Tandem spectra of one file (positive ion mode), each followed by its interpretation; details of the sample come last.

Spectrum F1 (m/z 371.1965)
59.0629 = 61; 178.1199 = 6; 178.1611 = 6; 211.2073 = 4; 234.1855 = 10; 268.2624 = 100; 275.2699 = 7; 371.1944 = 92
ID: Ion formula probably C21H27N2O4+. This ion alone may not settle the call. Retention time: 1.1 min.

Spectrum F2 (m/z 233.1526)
121.0291 = 34 = C7H5O2+ (C8H16 lost); 132.0588 = 5; 145.0614 = 5; 149.0594 = 48 = C9H9O2+ (C6H12 lost); 159.0803 = 9 = C11H11O+ (C4H10O lost); 173.0165 = 9; 177.0896 = 15; 191.1413 = 6; 215.1445 = 10 = C15H19O+ (H2O lost); 233.1539 = 100 = C15H21O2+ precursor
ID: The ion is C15H21O2+. This scan alone may not settle the call. Retention time: 1.1 min.

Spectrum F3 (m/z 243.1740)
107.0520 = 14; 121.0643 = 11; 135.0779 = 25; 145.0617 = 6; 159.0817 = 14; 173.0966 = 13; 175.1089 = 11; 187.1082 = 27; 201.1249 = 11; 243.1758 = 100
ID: Ion formula probably C17H23O+. Retention time: 1.1 min.

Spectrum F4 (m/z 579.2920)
301.1409 = 100 = C16H22NaO4+; 579.2901 = 33 = C32H44NaO8+ precursor
ID: Ion formula probably C32H44NaO8+. This scan alone may not settle the call. Retention time: 1.1 min.

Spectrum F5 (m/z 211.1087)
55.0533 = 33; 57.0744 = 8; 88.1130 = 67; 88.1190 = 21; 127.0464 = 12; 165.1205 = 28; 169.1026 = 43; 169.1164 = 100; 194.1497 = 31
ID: Small ions: 55.0533 C4H7+. No formula scored well. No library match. Retention time: 1.1 min.

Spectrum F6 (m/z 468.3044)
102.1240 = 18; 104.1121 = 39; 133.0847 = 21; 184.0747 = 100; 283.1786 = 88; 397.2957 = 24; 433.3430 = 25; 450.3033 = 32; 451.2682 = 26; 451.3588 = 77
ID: The ion is C22H47NO7P+. This scan alone may not settle the call. Retention time: 1.1 min.

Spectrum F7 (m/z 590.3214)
146.9839 = 4 = C4H4O4P+; 200.2361 = 2; 385.2767 = 2; 407.2623 = 5; 531.2503 = 25 = C27H41NaO7P+ (C3H9N lost); 531.2730 = 6 = C27H43NNaO6P+•; 555.2969 = 2; 573.3765 = 2; 573.4090 = 3; 590.3207 = 100 = C30H50NNaO7P+ precursor
ID: A weak lead: LPC 22:6, C30H50NO7P, [M+Na]+. Retention time: 1.1 min.

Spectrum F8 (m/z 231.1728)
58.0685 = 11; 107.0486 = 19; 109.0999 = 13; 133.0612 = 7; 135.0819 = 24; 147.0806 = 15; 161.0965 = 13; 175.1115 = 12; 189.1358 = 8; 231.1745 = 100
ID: Ion formula probably C16H23O+. The call may need more than this one scan. Retention time: 1.2 min.

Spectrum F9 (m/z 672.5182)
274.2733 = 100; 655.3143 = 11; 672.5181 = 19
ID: Tentative formulas, best first: C41H70NO6+, score 0.21. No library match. Retention time: 1.2 min.

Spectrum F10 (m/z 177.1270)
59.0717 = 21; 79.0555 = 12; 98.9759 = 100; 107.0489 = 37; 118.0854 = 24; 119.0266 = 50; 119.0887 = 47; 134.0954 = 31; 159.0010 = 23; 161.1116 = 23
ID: No formula scored well. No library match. Retention time: 1.2 min.

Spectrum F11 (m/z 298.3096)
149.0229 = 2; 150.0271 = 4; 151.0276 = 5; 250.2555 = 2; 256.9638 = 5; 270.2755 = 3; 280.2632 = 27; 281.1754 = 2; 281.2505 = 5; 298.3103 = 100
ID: Ion formula probably C19H40NO+. This scan alone may not settle the call. Retention time: 1.2 min.

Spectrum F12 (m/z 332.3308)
58.0695 = 1; 91.0548 = 3 = C7H7+; 117.0716 = 2; 119.0857 = 23 = C9H11+; 149.0584 = 2; 212.2365 = 7 = C14H30N+ (C9H12 lost); 230.2532 = 1; 314.2662 = 1; 315.1566 = 2; 332.3304 = 100 = C23H42N+ precursor
ID: The ion is C23H42N+. This scan alone may not settle the call. Retention time: 1.3 min.

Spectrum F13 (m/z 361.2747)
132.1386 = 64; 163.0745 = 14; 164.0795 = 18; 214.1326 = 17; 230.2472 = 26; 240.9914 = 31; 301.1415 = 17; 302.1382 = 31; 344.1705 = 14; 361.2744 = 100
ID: Small ions: 132.1386 C7H18NO+. No formula scored well. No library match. Retention time: 1.3 min.

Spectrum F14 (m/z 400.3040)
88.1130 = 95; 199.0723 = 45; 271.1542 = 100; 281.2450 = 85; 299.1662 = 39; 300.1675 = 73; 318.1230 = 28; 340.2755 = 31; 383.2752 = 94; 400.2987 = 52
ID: The ion is C22H42NO5+. This scan alone may not settle the call. Retention time: 1.3 min.

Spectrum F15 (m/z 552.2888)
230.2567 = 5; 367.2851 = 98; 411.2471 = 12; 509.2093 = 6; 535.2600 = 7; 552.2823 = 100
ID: Tentative formulas, best first: C31H42N3O4S+, score 0.18. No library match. Retention time: 1.3 min.

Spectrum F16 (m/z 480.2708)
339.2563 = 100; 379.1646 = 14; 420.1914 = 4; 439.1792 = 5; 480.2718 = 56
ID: The ion is C22H43NO8P+. This scan alone may not settle the call. Retention time: 1.4 min.

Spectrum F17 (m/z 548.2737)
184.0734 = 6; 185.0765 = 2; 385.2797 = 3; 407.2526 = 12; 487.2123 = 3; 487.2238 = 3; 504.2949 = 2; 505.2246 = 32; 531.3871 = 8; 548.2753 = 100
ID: The ion is C27H44NNaO7P+. Retention time: 1.4 min.

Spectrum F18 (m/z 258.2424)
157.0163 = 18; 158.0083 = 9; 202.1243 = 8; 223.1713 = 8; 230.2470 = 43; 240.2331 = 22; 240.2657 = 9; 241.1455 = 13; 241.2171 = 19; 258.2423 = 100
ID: The ion is C15H32NO2+. Retention time: 1.4 min.

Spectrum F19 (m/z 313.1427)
91.0553 = 50 = C7H7+; 121.0295 = 18 = C7H5O2+ (C12H16O2 lost); 149.0233 = 70 = C8H5O3+ (C11H16O lost); 149.0594 = 46 = C9H9O2+ (C10H12O2 lost); 191.0652 = 4; 205.0862 = 19 = C12H13O3+ (C7H8O lost); 239.0747 = 4; 257.1265 = 5; 296.1994 = 4; 313.1444 = 100 = C19H21O4+ precursor
ID: Tentatively Benzyl butyl phthalate, CCCCOC(=O)c1ccccc1C(=O)OCc1ccccc1 or a related isomer (C19H20O4, [M+H]+). Class: Benzene and substituted derivatives. Retention time: 1.4 min.
Structure candidates for C19H20O4 [M+H]+, most likely first: Benzyl butyl phthalate, CCCCOC(=O)c1ccccc1C(=O)OCc1ccccc1 (0.69) | other (0.31)

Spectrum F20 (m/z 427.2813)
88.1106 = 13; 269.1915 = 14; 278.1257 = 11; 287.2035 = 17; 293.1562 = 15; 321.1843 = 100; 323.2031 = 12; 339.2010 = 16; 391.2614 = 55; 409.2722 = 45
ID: Precursor loses H2O to 409.2722, 2 H2O to 391.2614. No formula scored well. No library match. Retention time: 1.4 min.

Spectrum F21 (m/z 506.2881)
105.0705 = 14 = C8H9+; 119.0494 = 4 = C8H7O+; 228.2761 = 4; 249.1116 = 14 = C14H17O4+; 365.2671 = 100 = C22H37O4+ (C2H8NO4P lost); 369.1637 = 6; 383.1300 = 7; 489.2266 = 91; 506.2917 = 87 = C24H45NO8P+ precursor
ID: Ion formula probably C24H45NO8P+. Retention time: 1.4 min.

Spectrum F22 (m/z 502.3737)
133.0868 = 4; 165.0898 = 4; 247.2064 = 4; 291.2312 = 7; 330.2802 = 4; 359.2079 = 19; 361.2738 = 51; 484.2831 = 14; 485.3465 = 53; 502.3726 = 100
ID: Tentatively CCCCCCCCCc1ccc(OCCOCCOCCOCCOCCOCCO)cc1 or a related isomer (C27H48O7, [M+NH4]+). Retention time: 1.4 min.

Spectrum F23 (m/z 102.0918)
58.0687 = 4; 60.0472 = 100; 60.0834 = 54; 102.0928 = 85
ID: Ion formula probably C5H12NO+. Retention time: 1.5 min.

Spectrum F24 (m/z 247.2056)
107.0511 = 45; 135.0803 = 43 = C9H11O+ (C8H16 lost); 163.1116 = 100 = C11H15O+ (C6H12 lost); 247.2057 = 26 = C17H27O+ precursor
ID: Ion formula probably C17H27O+. Retention time: 1.5 min.

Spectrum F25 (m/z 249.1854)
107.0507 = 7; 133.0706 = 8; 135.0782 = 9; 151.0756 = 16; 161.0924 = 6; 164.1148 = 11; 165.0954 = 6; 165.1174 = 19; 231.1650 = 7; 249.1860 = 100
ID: Ion formula probably C16H25O2+. This scan alone may not settle the call. Retention time: 1.5 min.

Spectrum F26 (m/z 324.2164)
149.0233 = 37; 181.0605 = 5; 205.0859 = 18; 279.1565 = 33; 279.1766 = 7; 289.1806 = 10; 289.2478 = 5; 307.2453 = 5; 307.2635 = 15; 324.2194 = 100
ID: Ion formula probably C18H30NO4+. Retention time: 1.5 min.

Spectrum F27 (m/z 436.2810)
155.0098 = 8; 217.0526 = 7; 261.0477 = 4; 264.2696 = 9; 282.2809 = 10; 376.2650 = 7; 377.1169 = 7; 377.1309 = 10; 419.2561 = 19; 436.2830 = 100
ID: The ion is C21H43NO6P+. This scan alone may not settle the call. Retention time: 1.5 min.

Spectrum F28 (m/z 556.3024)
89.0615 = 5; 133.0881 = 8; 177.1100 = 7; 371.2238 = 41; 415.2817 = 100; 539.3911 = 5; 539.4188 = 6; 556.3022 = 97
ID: Ion formula probably C28H47NO8P+. Retention time: 1.5 min.

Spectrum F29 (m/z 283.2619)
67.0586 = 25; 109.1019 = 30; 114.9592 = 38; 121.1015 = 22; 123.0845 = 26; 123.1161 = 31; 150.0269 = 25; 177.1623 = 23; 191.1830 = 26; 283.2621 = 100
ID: Ion formula probably C18H35O2+. Retention time: 1.5 min.

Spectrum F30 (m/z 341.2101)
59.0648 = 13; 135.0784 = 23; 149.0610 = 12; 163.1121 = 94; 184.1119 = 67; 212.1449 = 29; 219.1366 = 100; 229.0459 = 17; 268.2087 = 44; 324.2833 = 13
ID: Ion formula probably C22H29O3+. This scan alone may not settle the call. Retention time: 1.5 min.

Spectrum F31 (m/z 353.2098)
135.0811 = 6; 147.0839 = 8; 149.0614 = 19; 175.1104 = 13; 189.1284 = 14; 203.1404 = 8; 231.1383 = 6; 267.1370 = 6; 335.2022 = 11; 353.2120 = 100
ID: Ion formula probably C23H29O3+. Retention time: 1.5 min.

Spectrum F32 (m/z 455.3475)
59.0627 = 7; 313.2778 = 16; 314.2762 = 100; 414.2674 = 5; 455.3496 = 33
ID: The ion is C25H47N2O5+. This ion alone may not settle the call. Retention time: 1.6 min.

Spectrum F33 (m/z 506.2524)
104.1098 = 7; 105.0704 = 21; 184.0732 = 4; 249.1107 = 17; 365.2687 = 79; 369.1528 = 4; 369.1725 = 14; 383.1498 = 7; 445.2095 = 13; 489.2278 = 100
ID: Precursor loses NH3 to 489.2278. Tentative formulas, best first: C22H40N3O8S+, score 0.64. If C22H40N3O8S+: assigned ions: 489.2278 C22H37N2O8S+, 383.1498 C14H27N2O8S+, 369.1725 C19H29O5S+, 369.1528 C18H25O8+, 105.0704 C8H9+. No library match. Retention time: 1.6 min.

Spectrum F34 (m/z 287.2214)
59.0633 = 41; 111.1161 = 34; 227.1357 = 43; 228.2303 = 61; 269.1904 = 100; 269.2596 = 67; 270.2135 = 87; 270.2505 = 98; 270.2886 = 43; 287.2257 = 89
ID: Ion formula probably C16H31O4+. Retention time: 1.6 min.

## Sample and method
Sample origin: Mus musculus
Study design: Male C57BL6 mice were fed control or high-fat diet, some given streptozotocin, and some switched back from high-fat to control chow (diet reversal). Plasma, sciatic nerve and dorsal root ganglia were collected at 16 or 24 weeks of age to study effects on neuropathy by lipidomics.
Material: dorsal root ganglia
Time: 24 weeks of age
Treatment: high-fat diet plus streptozotocin
Strain: C57BL/6
Dataset: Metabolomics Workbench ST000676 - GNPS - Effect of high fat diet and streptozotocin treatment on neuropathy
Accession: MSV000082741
